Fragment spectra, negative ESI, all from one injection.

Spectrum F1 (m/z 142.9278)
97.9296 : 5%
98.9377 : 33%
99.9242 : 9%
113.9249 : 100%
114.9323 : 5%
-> Reads as inorganic or metal-containing ion. Estimated probability 0.80. Eluted at 6.3 min. CE 21.5.

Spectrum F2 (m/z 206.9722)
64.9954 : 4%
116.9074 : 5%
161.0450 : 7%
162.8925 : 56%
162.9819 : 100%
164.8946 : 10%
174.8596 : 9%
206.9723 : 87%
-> Reads as inorganic or metal-containing ion. Estimated probability 0.80. The spectrum may be mixed. Eluted at 6.4 min. CE 21.5.

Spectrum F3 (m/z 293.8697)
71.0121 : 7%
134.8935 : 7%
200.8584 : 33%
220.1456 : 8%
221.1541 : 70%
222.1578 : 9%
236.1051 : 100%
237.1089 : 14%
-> Reads as inorganic or metal-containing ion. A better scan would help confirm this. Estimated probability 0.78. The spectrum may be mixed. Eluted at 6.3 min. CE 21.5.

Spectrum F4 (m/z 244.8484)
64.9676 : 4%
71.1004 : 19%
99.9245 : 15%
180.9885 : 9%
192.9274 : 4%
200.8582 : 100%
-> Reads as inorganic or metal-containing ion. A better scan would help confirm this. Estimated probability 0.78. Eluted at 6.3 min. CE 21.5.

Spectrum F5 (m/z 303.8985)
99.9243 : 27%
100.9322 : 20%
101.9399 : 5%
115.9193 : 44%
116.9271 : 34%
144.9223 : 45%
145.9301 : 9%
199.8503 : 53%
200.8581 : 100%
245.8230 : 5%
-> Reads as inorganic or metal-containing ion. Estimated probability 0.80. Eluted at 6.3 min. CE 21.5.

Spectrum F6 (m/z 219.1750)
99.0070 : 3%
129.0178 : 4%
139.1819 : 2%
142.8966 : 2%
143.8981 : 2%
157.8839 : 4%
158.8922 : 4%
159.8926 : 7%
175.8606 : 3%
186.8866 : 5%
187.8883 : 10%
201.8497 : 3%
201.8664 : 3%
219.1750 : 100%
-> Reads as inorganic or metal-containing ion. A better scan would help confirm this. Estimated probability 0.78. The spectrum may be mixed. Eluted at 6.4 min. CE 21.5.

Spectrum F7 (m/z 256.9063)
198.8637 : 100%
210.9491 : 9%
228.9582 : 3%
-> Reads as inorganic or metal-containing ion. A better scan would help confirm this. Estimated probability 0.78. Eluted at 6.4 min. CE 21.5.

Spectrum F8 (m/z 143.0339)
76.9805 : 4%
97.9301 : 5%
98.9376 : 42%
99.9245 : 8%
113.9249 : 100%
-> Reads as inorganic or metal-containing ion. Estimated probability 0.80. The spectrum may be mixed. Eluted at 6.4 min. CE 21.5.

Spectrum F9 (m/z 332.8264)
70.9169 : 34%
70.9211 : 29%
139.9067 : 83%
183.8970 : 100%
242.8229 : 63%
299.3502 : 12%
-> Reads as inorganic or metal-containing ion. Estimated probability 0.80. Eluted at 6.3 min. CE 21.5.

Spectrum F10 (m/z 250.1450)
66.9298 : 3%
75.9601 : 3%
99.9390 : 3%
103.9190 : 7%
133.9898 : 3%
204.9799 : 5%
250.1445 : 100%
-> Reads as inorganic or metal-containing ion. A better scan would help confirm this. Estimated probability 0.78. Eluted at 6.3 min. CE 21.5.

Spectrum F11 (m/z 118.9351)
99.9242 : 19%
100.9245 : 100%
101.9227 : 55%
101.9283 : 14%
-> Reads as inorganic or metal-containing ion. A better scan would help confirm this. Estimated probability 0.78. The spectrum may be mixed. Eluted at 6.3 min. CE 21.5.

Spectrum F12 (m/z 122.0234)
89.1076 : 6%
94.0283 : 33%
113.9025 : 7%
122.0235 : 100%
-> Reads as inorganic or metal-containing ion. A better scan would help confirm this. Estimated probability 0.78. Eluted at 6.4 min. CE 21.5.

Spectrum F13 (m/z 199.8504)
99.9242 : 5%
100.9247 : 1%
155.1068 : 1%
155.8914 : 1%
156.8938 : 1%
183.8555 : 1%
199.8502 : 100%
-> Reads as inorganic or metal-containing ion. Estimated probability 0.80. Eluted at 6.3 min. CE 21.5.

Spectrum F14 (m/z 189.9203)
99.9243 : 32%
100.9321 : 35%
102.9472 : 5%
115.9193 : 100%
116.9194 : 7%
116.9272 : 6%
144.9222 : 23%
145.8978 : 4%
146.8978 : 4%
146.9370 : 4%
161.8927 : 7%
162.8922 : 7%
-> Reads as inorganic or metal-containing ion. Estimated probability 0.80. Eluted at 6.3 min. CE 21.5.

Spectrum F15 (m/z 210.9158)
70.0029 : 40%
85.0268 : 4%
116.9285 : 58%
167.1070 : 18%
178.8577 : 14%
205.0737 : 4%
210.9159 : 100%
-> Reads as inorganic or metal-containing ion. A better scan would help confirm this. Estimated probability 0.78. Eluted at 6.3 min. CE 21.5.

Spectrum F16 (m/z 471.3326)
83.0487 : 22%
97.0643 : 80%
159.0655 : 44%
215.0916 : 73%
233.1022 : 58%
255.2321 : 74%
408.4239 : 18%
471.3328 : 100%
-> Ion formula C26H47O7-; adduct and structure open. Likely class: Glycerolipids. Estimated probability 0.99. Eluted at 6.4 min. CE 21.5.
Fragment ions: 471.3328 = C26H47O7- (precursor) | 255.2321 = C16H31O2- | 233.1022 = C10H17O6- | 215.0916 = C10H15O5- | 159.0655 = C7H11O4-

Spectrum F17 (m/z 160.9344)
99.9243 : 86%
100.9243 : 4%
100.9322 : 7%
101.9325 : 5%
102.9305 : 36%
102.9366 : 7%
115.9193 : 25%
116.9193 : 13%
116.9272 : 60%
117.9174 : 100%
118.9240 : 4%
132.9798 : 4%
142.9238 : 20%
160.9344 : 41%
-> Reads as inorganic or metal-containing ion. Estimated probability 0.80. The spectrum may be mixed. Eluted at 6.3 min. CE 21.5.

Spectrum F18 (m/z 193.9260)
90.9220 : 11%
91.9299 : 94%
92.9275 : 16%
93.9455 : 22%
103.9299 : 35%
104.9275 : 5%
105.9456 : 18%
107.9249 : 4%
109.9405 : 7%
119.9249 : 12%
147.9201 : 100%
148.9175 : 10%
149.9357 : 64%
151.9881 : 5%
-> Reads as inorganic or metal-containing ion. Estimated probability 0.80. Eluted at 6.3 min. CE 21.5.

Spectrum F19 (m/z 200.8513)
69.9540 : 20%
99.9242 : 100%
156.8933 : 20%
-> Reads as inorganic or metal-containing ion. Estimated probability 0.80. The spectrum may be mixed. Eluted at 6.4 min. CE 21.5.

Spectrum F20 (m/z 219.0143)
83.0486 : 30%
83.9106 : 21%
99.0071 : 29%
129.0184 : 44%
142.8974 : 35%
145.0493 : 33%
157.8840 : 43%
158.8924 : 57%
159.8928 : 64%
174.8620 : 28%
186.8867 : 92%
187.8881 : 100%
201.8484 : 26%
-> Reads as inorganic or metal-containing ion. Estimated probability 0.80. The spectrum may be mixed. Eluted at 6.4 min. CE 21.5.

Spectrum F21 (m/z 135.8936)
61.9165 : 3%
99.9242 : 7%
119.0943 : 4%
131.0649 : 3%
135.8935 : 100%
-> Reads as inorganic or metal-containing ion. A better scan would help confirm this. Estimated probability 0.78. Eluted at 6.3 min. CE 21.5.

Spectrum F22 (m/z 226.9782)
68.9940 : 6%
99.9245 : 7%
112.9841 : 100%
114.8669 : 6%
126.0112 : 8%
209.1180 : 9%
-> Reads as inorganic or metal-containing ion. A better scan would help confirm this. Estimated probability 0.78. Eluted at 6.3 min. CE 21.5.

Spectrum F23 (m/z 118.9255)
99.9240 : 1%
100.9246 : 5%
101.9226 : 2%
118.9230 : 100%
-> Reads as inorganic or metal-containing ion. Estimated probability 0.80. Eluted at 6.4 min. CE 21.5.

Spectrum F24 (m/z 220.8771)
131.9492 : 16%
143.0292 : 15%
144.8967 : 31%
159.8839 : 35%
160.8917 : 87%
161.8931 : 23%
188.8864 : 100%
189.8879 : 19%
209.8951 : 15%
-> Reads as inorganic or metal-containing ion. Estimated probability 0.80. The spectrum may be mixed. Eluted at 6.3 min. CE 21.5.

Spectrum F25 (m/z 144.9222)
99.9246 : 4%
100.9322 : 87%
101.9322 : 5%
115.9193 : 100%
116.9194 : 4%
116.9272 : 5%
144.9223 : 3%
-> Reads as inorganic or metal-containing ion. Estimated probability 0.80. Eluted at 6.3 min. CE 21.5.

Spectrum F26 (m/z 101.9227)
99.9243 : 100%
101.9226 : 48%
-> Reads as inorganic or metal-containing ion. A better scan would help confirm this. Estimated probability 0.78. The spectrum may be mixed. Eluted at 6.3 min. CE 21.5.

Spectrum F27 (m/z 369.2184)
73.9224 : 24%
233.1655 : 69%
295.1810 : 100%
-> Best ion formula, uncertain: C22H29N2O3-. A better scan would help confirm this. Estimated probability 0.69. Eluted at 6.3 min. CE 21.5.
Fragment ions: 295.1810 = C19H23N2O- (loss of C3H6O2) | 233.1655 = C14H21N2O-

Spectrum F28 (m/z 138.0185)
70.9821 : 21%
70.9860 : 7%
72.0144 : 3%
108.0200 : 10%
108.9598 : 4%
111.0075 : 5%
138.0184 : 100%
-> Reads as inorganic or metal-containing ion. A better scan would help confirm this. Estimated probability 0.78. Eluted at 6.3 min. CE 21.5.

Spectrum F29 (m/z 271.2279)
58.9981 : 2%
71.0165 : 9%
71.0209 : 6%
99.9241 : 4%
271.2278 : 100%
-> Best ion formula, uncertain: C16H31O3-. Eluted at 6.3 min. CE 21.5.

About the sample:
Source: Solanum lycopersicum
Mass spectrometer: Thermo Q Exactive Plus Orbitrap
Material: roots
Method: C30 reversed phase, negative mode
Extract: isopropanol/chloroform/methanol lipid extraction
Strain: Moneymaker
Treatment: control (no waterlogging)
Run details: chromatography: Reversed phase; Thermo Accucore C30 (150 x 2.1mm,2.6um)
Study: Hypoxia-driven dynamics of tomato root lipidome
